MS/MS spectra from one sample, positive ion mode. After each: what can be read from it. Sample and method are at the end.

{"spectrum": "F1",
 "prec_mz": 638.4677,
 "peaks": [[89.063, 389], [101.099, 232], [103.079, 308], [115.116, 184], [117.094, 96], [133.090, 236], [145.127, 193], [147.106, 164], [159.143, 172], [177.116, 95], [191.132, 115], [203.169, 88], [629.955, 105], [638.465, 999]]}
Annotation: Likely multiply charged ion. Another ion of the same compound would help confirm this. Estimated probability 0.90. RT 113 s. CE 20.

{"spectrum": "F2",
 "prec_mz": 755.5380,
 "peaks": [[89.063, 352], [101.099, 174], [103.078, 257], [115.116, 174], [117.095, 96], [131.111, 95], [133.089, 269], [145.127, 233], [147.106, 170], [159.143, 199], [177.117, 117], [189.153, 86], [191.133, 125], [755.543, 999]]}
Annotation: Likely multiply charged ion. Another ion of the same compound would help confirm this. Estimated probability 0.90. RT 119 s. CE 20.

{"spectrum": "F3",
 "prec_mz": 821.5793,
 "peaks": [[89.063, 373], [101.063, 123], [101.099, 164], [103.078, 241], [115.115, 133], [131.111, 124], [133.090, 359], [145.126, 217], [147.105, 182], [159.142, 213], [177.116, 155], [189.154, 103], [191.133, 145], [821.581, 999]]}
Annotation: Likely multiply charged ion. Another ion of the same compound would help confirm this. Estimated probability 0.90. The spectrum may be mixed. RT 122 s. CE 20.

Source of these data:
Species: Homo sapiens
Acquired on: Bruker Impact II QqTOF
Study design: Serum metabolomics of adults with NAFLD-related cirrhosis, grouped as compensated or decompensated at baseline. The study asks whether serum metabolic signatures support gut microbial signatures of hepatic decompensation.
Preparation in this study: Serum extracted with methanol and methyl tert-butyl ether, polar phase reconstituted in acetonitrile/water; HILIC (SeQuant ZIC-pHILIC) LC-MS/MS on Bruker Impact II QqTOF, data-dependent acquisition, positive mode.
Clinical group: decompensated NAFLD-related cirrhosis
Material: serum
Method: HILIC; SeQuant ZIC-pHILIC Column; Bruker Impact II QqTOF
Study: Cirrhosis-related metabolomics study
